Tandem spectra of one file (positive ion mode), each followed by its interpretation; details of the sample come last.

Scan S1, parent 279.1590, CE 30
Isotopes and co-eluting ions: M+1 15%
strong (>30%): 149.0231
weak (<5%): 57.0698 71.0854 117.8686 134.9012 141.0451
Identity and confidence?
[M+H]+ of C16H22O4; best candidate, uncertain: MEHP, CCCCC(CC)COC(=O)c1ccccc1C(=O)O. Likely class: Benzene and substituted derivatives. RT 348 s.
Peak assignments: 149.0231 C8H5O3+ loss of C8H18O
Chance of each structure for C16H22O4 [M+H]+: MEHP, CCCCC(CC)COC(=O)c1ccccc1C(=O)O: 53% | Dibutyl phthalate, CCCCOC(=O)c1ccccc1C(=O)OCCCC: 8% | Octyl hydrogen phthalate, CCCCCCCCOC(=O)c1ccccc1C(=O)O: 6% | Diisobutyl phthalate, CC(C)COC(=O)c1ccccc1C(=O)OCC(C)C: 4% | other: 29%

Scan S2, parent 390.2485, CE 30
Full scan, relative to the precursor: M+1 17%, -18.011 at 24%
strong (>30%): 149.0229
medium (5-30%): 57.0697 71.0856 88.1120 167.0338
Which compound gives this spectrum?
Best ion formula, uncertain: C19H36NO7+. This ion alone may not settle the call. RT 348 s.
Peak assignments: 57.0697 C4H9+ | 71.0856 C5H11+ | 88.1120 C5H14N+ | 149.0229 C8H5O3+ | 167.0338 C8H7O4+

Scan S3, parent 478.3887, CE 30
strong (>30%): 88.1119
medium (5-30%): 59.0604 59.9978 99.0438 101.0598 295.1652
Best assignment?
Best ion formula, uncertain: C29H52NO4+. The spectrum may be mixed. RT 348 s.
Peak assignments: 88.1119 C5H14N+ | 99.0438 C5H7O2+ | 101.0598 C5H9O2+

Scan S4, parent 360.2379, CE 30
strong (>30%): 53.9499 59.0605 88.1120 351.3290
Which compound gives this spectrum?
Best ion formula, uncertain: C18H34NO6+. A better scan would help confirm this. Some main peaks are unassigned, so the spectrum may be mixed. The spectrum may be mixed. RT 348 s.

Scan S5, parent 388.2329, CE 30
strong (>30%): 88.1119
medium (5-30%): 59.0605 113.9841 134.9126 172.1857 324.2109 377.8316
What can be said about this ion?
Best ion formula, uncertain: C19H34NO7+. A better scan would help confirm this. The spectrum may be mixed. RT 348 s.
Peak assignments: 88.1119 C5H14N+

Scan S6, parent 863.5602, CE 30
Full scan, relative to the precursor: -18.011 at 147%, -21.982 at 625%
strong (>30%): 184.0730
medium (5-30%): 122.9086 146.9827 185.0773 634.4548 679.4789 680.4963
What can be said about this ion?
Best ion formula, uncertain: C48H81NO10P+. What was isolated is the M+1 isotope of that ion. RT 349 s.

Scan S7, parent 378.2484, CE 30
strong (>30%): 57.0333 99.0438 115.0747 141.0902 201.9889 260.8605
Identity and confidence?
Best ion formula, uncertain: C18H36NO7+. A better scan would help confirm this. The spectrum may be mixed. RT 349 s.
Peak assignments: 57.0333 C3H5O+ | 99.0438 C5H7O2+ | 115.0747 C6H11O2+ | 141.0902 C8H13O2+

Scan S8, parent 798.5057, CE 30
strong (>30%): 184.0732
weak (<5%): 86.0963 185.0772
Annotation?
Best ion formula, uncertain: C46H73NO8P+. The spectrum may be mixed. RT 349 s.
Peak assignments: 184.0732 C5H15NO4P+

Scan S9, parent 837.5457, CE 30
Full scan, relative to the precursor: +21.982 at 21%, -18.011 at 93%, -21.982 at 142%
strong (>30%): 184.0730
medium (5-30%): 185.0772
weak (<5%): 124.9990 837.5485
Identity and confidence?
Tentatively the lipid PC 38:7;O2 (C46H78NO10P, [M+H]+). What was isolated is the M+1 isotope of that ion. RT 349 s.

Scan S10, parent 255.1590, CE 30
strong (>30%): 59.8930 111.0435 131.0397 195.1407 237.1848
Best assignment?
Best ion formula, uncertain: C14H23O4+. A better scan would help confirm this. Some main peaks are unassigned, so the spectrum may be mixed. The spectrum may be mixed. RT 349 s.

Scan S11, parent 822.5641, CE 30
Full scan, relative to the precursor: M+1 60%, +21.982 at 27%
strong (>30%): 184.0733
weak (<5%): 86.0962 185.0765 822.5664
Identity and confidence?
C46H81NO9P+; most likely C46H80NO9P as [M+H]+. No structure assigned. Likely class: Glycerophospholipids. RT 349 s.
Peak assignments: 184.0733 C5H15NO4P+ | 822.5664 precursor

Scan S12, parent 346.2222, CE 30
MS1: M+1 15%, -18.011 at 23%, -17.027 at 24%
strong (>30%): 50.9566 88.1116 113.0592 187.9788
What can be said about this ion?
Best ion formula, uncertain: C17H32NO6+. A better scan would help confirm this. RT 349 s.
Peak assignments: 88.1116 C5H14N+ | 113.0592 C6H9O2+
Chance of each structure for C17H28O6 [M+NH4]+: C=CC(=O)OCCCOCC(C)(C)COCCCOC(=O)C=C: 15% | other: 85%

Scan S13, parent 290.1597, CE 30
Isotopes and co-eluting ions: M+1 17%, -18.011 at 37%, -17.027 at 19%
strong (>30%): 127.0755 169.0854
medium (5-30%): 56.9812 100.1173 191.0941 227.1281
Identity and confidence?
C13H24NO6+; most likely C13H20O6 as [M+NH4]+. No structure assigned. RT 349 s.
Peak assignments: 127.0755 C7H11O2+ loss of C6H13NO4 | 169.0854 C9H13O3+ loss of C4H11NO3 | 191.0941 C11H13NO2+• | 227.1281 C12H19O4+ loss of CH5NO2

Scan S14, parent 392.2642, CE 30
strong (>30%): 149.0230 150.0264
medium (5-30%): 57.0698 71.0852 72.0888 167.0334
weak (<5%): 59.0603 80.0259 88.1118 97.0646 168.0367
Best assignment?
Best ion formula, uncertain: C19H38NO7+. This ion alone may not settle the call. The spectrum may be mixed. RT 349 s.
Peak assignments: 57.0698 C4H9+ | 71.0852 C5H11+ | 88.1118 C5H14N+ | 149.0230 C8H5O3+ | 167.0334 C8H7O4+

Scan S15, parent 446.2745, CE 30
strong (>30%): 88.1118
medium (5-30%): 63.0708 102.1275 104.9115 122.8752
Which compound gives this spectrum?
Low-mass fragments fit 102.1275 C6H16N+, 88.1118 C5H14N+. Tentative formulas, best first: C22H40NO8+ (52% of fragment height). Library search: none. The spectrum may be mixed. RT 350 s.

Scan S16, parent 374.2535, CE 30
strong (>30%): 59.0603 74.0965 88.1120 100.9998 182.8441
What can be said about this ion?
Best ion formula, uncertain: C19H36NO6+. A better scan would help confirm this. The spectrum may be mixed. RT 350 s.
Peak assignments: 74.0965 C4H12N+ | 88.1120 C5H14N+

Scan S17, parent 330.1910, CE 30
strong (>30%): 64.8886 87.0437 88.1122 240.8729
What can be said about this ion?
Best ion formula, uncertain: C16H28NO6+. The spectrum may be mixed. RT 350 s.
Peak assignments: 87.0437 C4H7O2+ | 88.1122 C5H14N+

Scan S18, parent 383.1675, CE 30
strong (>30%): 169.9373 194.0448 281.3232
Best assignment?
Best ion formula, uncertain: C17H28NaO8+. This ion alone may not settle the call. The spectrum may be mixed. RT 350 s.

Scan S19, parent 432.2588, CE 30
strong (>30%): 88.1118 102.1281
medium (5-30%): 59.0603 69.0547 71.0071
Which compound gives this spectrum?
Low-mass fragments fit 88.1118 C5H14N+, 59.0603 C2H7N2+. No formula scored well. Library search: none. The spectrum may be mixed. RT 350 s.

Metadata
Organism: Caenorhabditis elegans
Mass spectrometer: Thermo Orbitrap ID-X Tribrid
Genotype: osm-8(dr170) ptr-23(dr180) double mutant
Material: whole worms (day 1 adults)
Method: positive mode lipidomics, C18
Medium: NGM plates with OP50, 51 mM NaCl
Time: day 1 adult
This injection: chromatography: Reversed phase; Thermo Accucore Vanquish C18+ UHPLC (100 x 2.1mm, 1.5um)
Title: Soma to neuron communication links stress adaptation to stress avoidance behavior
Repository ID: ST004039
